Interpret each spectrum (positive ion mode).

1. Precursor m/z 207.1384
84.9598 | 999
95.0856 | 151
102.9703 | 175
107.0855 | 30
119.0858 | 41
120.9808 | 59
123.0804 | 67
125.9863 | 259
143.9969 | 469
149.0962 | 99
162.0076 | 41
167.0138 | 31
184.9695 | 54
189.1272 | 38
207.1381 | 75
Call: Composition C13H19O2+; not identified further. This scan alone may not settle the call. Some main peaks are unassigned, so the spectrum may be mixed. RT 1.8 min.

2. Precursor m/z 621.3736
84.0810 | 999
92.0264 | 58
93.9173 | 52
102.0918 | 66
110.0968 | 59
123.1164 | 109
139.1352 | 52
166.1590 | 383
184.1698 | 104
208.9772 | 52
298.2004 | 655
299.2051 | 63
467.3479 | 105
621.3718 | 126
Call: Small ions: 166.1590 C11H20N+, 123.1164 C9H15+, 110.0968 C7H12N+, 102.0918 C5H12NO+, 84.0810 C5H10N+. RT 1.9 min.

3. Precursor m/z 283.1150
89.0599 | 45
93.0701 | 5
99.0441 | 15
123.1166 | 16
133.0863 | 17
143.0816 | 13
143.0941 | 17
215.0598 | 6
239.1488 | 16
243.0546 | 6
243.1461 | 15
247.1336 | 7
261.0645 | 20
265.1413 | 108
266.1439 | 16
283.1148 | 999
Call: Small ions: 143.0816 C6H11N2O2+, 133.0863 C6H13O3+, 123.1166 C9H15+, 89.0599 C4H9O2+. RT 1.8 min.

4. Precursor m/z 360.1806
62.0602 | 38
86.0603 | 36
99.0440 | 34
102.0915 | 183
103.9236 | 32
105.0334 | 398 [C7H5O+]
123.1172 | 64 [C9H15+]
128.1067 | 37
146.1179 | 147
149.0599 | 156 [C9H9O2+]
159.0655 | 191 [C7H11O4+]
163.0755 | 999 [C10H11O2+]
164.0789 | 75
168.1384 | 70 [C10H18NO+]
176.8560 | 33
206.9298 | 38
220.1187 | 231 [C9H18NO5+]
260.1489 | 508 [C12H22NO5+]
270.0347 | 33
Call: Ion formula probably C20H26NO5+. Likely class: Benzene and substituted derivatives. Confidence 0.86. RT 1.8 min.

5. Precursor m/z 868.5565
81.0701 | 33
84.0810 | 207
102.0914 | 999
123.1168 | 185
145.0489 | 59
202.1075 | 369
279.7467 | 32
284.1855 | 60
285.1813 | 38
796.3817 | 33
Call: Small ions: 123.1168 C9H15+, 84.0810 C5H10N+. RT 1.9 min.

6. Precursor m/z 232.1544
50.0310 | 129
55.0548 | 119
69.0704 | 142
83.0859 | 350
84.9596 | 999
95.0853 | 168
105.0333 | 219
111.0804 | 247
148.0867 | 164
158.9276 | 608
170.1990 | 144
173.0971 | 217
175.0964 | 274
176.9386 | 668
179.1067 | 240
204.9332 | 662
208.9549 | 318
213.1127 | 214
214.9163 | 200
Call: Ion formula probably C11H22NO4+. Some main peaks are unassigned, so the spectrum may be mixed. RT 1.9 min.

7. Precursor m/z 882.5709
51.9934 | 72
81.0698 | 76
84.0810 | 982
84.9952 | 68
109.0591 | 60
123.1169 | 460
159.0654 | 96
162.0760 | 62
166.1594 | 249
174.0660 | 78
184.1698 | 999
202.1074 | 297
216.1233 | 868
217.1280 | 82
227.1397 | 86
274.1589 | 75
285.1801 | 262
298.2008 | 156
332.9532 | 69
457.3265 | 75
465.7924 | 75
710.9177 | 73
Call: Small ions: 166.1594 C11H20N+, 123.1169 C9H15+, 84.0810 C5H10N+, 81.0698 C6H9+. RT 1.9 min.

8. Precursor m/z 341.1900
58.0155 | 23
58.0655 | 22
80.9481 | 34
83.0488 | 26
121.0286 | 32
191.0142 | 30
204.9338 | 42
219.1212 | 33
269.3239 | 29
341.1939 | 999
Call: Ion formula probably C16H26N3O5+. What was isolated is the M+1 isotope of that ion. Confidence 0.60. RT 1.9 min.

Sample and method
Acquired on: Q Exactive
Study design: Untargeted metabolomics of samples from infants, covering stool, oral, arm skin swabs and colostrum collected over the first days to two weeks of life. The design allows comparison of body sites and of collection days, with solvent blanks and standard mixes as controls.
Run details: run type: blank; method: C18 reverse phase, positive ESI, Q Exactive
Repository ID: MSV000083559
